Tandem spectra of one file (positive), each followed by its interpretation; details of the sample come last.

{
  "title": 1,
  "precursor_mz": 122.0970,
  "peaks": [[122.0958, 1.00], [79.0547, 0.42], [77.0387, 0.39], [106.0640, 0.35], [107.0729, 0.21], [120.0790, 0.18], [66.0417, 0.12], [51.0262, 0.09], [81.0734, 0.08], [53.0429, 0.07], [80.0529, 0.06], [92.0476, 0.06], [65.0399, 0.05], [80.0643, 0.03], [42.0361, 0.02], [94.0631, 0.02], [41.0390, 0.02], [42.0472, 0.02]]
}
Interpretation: The ion is C8H12N+. A better scan would help confirm this. RT = 371 s

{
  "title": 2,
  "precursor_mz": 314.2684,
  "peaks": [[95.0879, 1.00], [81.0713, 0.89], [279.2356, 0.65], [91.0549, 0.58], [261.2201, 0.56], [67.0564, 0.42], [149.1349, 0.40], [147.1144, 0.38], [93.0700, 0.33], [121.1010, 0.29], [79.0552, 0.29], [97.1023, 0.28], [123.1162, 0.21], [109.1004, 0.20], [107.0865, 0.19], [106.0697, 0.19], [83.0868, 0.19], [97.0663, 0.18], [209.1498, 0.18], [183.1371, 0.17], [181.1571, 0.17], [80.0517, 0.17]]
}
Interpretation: The ion is C18H36NO3+. A better scan would help confirm this. RT = 368 s

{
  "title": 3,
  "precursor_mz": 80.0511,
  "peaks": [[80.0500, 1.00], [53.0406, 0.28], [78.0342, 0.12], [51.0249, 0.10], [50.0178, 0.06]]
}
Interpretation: The ion is C5H6N+. RT = 368 s

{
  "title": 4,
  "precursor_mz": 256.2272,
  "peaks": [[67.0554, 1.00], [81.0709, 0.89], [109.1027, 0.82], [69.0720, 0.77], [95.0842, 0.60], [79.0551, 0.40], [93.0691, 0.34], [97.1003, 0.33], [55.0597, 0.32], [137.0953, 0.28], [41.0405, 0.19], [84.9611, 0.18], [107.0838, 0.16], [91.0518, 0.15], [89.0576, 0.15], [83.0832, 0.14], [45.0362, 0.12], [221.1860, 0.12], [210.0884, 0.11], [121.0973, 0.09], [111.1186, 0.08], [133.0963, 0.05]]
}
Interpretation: By mass alone: 97.1003 C7H13+, 81.0709 C6H9+. RT = 366 s

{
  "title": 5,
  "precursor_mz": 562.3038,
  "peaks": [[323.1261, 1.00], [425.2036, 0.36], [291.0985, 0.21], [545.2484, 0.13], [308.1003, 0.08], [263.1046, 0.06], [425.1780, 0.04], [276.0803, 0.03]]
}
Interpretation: Best ion formula, uncertain: C30H44NO9+. Much of the strong signal is not assigned to this ion. RT = 365 s

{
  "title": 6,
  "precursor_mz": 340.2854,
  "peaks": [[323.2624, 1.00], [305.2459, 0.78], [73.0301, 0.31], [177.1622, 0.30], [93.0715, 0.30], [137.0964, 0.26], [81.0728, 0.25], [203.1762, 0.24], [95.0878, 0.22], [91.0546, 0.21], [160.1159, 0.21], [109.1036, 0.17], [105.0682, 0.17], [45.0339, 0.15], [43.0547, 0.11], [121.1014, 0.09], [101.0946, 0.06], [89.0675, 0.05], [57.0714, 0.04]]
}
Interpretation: The ion is C20H38NO3+. A better scan would help confirm this. RT = 371 s

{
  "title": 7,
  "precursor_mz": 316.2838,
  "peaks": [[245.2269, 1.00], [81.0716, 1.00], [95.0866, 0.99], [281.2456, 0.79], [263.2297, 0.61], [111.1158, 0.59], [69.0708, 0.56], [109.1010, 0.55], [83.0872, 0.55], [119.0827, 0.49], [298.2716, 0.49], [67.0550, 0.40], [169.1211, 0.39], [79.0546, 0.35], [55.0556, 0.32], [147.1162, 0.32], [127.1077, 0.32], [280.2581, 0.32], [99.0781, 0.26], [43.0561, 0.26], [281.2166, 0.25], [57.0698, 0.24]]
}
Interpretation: The ion is C18H38NO3+. A better scan would help confirm this. RT = 369 s

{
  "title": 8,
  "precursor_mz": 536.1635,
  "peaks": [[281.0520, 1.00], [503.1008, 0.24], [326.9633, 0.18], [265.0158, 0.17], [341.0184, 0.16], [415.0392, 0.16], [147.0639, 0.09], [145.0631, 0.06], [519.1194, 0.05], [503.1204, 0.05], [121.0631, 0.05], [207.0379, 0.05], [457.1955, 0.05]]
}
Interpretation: Reads as siloxane background ion. Confidence 0.95. RT = 366 s

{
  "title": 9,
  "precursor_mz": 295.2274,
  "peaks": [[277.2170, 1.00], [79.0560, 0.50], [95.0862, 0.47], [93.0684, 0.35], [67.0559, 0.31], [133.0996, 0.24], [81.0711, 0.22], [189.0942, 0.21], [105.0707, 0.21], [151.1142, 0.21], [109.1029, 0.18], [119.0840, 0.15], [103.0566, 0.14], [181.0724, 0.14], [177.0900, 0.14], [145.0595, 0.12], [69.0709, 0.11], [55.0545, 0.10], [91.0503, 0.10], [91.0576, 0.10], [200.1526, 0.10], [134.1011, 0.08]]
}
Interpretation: The ion is C18H31O3+. A better scan would help confirm this. RT = 372 s

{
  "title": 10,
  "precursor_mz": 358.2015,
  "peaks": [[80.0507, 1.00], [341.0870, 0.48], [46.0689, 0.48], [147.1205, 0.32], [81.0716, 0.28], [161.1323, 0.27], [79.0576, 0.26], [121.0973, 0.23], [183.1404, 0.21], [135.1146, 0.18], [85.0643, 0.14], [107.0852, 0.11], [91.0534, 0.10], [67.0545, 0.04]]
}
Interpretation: Best ion formula, uncertain: C21H28NO4+. Much of the strong signal is not assigned to this ion. RT = 373 s

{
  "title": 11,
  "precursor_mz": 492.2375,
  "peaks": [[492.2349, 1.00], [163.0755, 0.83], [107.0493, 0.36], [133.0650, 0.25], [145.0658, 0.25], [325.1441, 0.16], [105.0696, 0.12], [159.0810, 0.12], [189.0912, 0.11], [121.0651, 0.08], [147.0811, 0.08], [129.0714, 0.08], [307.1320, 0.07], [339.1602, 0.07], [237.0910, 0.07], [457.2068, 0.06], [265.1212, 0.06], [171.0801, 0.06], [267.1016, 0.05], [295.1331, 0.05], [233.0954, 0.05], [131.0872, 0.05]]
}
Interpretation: C29H34NO6+; most likely C29H30O6 as [M+NH4]+. No structure assigned. Confidence 0.94. RT = 370 s.
Fragment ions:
- 105.0696 C8H9+
- 107.0493 C7H7O+
- 121.0651 C8H9O+
- 133.0650 C9H9O+
- 145.0658 C10H9O+
- 147.0811 C10H11O+
- 159.0810 C11H11O+
- 163.0755 C10H11O2+
- 171.0801 C12H11O+
- 189.0912 C12H13O2+
- 233.0954 C17H13O+
- 237.0910 C16H13O2+
- 265.1212 C18H17O2+
- 267.1016 C17H15O3+
- 295.1331 C19H19O3+ (C10H15NO3 lost)
- 307.1320 C20H19O3+ (C9H15NO3 lost)
- 325.1441 C20H21O4+ (C9H13NO2 lost)
- 339.1602 C21H23O4+ (C8H11NO2 lost)
- 492.2349 precursor
Chance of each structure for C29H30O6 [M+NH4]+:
- c1ccc(OCC2CO2)c(Cc2cccc(Cc3ccccc3OCC3CO3)c2OCC2CO2)c1 0.09
- CC(c1ccc(OCC2CO2)cc1)(c1ccc(OCC2CO2)cc1)c1ccc(OCC2CO2)cc1 0.06
- c1cc(OCC2CO2)ccc1Cc1ccc(Cc2ccc(OCC3CO3)cc2)c(OCC2CO2)c1 0.04
- something else 0.81

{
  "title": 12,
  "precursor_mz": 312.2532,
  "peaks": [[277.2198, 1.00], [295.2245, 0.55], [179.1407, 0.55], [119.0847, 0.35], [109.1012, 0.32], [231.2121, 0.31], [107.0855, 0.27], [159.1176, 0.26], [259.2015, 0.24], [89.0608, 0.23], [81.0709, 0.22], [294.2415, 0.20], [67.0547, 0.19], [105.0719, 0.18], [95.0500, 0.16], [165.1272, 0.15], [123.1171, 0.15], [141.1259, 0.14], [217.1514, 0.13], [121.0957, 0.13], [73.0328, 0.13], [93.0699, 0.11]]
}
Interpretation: The ion is C18H34NO3+. RT = 372 s

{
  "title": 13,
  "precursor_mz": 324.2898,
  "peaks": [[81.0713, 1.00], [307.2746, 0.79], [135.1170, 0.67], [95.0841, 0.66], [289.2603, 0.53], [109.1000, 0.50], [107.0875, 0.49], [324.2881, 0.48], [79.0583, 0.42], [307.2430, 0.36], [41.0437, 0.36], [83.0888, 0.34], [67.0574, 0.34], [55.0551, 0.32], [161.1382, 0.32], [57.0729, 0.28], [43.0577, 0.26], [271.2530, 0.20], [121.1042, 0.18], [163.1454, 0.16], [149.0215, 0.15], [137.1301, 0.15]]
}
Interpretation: The ion is C20H38NO2+. Much of the strong signal is not assigned to this ion. RT = 366 s

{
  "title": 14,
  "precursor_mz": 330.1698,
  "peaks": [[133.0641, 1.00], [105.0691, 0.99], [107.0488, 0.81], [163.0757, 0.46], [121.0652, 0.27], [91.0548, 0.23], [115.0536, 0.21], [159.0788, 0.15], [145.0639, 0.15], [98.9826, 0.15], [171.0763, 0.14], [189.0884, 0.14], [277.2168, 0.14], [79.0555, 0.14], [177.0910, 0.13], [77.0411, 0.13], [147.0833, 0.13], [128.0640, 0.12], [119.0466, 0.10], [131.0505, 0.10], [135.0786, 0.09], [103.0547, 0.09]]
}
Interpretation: Tentatively c1cc(OCC2CO2)ccc1Cc1ccc(OCC2CO2)cc1 or a related isomer (C19H20O4, [M+NH4]+). Likely class: Benzene and substituted derivatives. Confidence 0.56. RT = 367 s.
Fragment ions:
- 91.0548 C7H7+
- 103.0547 C8H7+
- 105.0691 C8H9+
- 107.0488 C7H7O+
- 115.0536 C9H7+
- 121.0652 C8H9O+
- 133.0641 C9H9O+ (C10H15NO3 lost)
- 163.0757 C10H11O2+ (C9H13NO2 lost)
- 177.0910 C11H13O2+ (C8H11NO2 lost)
Chance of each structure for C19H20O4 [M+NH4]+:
- c1cc(OCC2CO2)ccc1Cc1ccc(OCC2CO2)cc1 0.30
- c1ccc(OCC2CO2)c(Cc2ccccc2OCC2CO2)c1 0.12
- c1ccc(OCC2CO2)c(Cc2ccc(OCC3CO3)cc2)c1 0.07
- something else 0.51

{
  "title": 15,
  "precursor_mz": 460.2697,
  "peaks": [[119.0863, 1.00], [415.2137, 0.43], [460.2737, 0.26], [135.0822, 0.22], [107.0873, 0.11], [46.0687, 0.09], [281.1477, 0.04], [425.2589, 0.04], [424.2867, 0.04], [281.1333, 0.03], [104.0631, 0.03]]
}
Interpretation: Mass differences fit C2H7N to 415.2137. By mass alone: 119.0863 C9H11+. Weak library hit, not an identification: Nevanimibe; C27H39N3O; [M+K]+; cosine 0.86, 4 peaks. RT = 365 s

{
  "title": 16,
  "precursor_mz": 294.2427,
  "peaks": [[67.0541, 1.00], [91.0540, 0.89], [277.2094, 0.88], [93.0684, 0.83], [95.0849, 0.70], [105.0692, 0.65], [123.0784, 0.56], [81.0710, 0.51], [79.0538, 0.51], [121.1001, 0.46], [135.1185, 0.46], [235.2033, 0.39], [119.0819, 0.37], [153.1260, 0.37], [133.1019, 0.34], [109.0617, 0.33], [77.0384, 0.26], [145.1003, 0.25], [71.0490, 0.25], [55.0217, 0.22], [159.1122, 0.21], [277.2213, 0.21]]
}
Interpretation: The ion is C18H32NO2+. A better scan would help confirm this. RT = 372 s

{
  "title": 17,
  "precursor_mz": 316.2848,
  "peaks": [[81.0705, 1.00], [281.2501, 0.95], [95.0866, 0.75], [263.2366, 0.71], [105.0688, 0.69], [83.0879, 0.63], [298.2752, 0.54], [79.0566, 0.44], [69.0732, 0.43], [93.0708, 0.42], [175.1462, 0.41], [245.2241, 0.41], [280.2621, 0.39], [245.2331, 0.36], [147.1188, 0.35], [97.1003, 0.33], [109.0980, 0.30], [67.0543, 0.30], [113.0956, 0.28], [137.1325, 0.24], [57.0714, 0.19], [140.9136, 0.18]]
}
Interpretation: The ion is C18H38NO3+. A better scan would help confirm this. RT = 374 s

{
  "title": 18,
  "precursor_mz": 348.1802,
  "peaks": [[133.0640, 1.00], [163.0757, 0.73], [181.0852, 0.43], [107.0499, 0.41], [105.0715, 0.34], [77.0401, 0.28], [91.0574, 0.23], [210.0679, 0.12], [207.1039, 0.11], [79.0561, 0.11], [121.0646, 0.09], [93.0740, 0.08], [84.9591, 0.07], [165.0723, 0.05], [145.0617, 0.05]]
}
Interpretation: C19H26NO5+; most likely C19H22O5 as [M+NH4]+. No structure assigned. A better scan would help confirm this. Confidence 0.82. RT = 372 s.
Fragment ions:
- 107.0499 C7H7O+
- 121.0646 C8H9O+
- 133.0640 C9H9O+
- 163.0757 C10H11O2+ (C9H15NO3 lost)
- 181.0852 C10H13O3+ (C9H13NO2 lost)

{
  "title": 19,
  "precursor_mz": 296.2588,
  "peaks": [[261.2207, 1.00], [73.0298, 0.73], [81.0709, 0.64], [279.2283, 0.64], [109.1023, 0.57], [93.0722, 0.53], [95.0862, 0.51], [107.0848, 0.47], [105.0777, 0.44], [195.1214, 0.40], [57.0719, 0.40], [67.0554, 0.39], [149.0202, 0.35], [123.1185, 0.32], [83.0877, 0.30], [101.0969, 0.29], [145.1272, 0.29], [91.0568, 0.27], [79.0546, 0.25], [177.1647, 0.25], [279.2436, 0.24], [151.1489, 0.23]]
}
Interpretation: The ion is C18H34NO2+. RT = 372 s

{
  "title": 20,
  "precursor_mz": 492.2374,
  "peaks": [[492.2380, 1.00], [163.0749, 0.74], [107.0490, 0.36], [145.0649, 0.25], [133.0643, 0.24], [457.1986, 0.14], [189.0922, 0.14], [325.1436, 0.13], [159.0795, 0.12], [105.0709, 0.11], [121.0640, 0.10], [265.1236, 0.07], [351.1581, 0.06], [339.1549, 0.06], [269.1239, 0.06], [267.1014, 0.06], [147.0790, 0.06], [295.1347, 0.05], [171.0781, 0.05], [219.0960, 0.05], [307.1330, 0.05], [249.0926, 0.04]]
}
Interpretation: C29H34NO6+; most likely C29H30O6 as [M+NH4]+. No structure assigned. Confidence 0.94. RT = 371 s.
Fragment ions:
- 105.0709 C8H9+
- 107.0490 C7H7O+
- 121.0640 C8H9O+
- 133.0643 C9H9O+
- 145.0649 C10H9O+
- 163.0749 C10H11O2+
- 189.0922 C12H13O2+
- 249.0926 C17H13O2+
- 265.1236 C18H17O2+
- 267.1014 C17H15O3+
- 295.1347 C19H19O3+ (C10H15NO3 lost)
- 307.1330 C20H19O3+ (C9H15NO3 lost)
- 325.1436 C20H21O4+ (C9H13NO2 lost)
- 351.1581 C22H23O4+ (C7H11NO2 lost)
- 457.1986 C29H29O5+ (H2O + NH3 lost)
- 492.2380 precursor
Chance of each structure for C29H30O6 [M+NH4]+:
- c1ccc(OCC2CO2)c(Cc2cccc(Cc3ccccc3OCC3CO3)c2OCC2CO2)c1 0.09
- CC(c1ccc(OCC2CO2)cc1)(c1ccc(OCC2CO2)cc1)c1ccc(OCC2CO2)cc1 0.06
- c1cc(OCC2CO2)ccc1Cc1ccc(Cc2ccc(OCC3CO3)cc2)c(OCC2CO2)c1 0.04
- something else 0.81

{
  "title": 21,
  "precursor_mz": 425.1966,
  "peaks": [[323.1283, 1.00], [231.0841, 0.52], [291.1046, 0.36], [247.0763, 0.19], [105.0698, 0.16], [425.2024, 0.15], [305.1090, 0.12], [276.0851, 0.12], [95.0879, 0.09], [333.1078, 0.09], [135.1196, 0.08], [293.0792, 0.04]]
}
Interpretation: C25H29O6+; most likely C25H28O6 as [M+H]+. No structure assigned. A better scan would help confirm this. Confidence 0.71. RT = 366 s.
Fragment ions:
- 105.0698 C8H9+
- 247.0763 C17H11O2+ (C8H18O4 lost)
- 323.1283 C20H19O4+ (C5H10O2 lost)

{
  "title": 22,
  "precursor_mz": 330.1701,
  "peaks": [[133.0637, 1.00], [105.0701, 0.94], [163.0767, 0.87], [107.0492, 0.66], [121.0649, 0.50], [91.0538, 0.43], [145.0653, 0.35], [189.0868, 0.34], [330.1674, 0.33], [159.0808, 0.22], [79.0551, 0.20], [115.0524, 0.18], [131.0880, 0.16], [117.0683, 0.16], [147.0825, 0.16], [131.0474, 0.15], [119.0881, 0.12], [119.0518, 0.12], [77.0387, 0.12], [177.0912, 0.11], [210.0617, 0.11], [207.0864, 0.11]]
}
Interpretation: The ion is C19H24NO4+. Likely class: Benzene and substituted derivatives. Confidence 1.00. RT = 370 s.
Fragment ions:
- 77.0387 C6H5+
- 79.0551 C6H7+
- 91.0538 C7H7+
- 105.0701 C8H9+
- 107.0492 C7H7O+
- 121.0649 C8H9O+
- 145.0653 C10H9O+ (C9H15NO3 lost)
- 159.0808 C11H11O+ (C8H13NO3 lost)
- 163.0767 C10H11O2+ (C9H13NO2 lost)
- 177.0912 C11H13O2+ (C8H11NO2 lost)
- 330.1674 precursor

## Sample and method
Source given for the study: unidentified soil organisms
Instrument: TripleTOF 5600
Run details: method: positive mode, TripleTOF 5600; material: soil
Data set: Nitrogen deposition soil samples
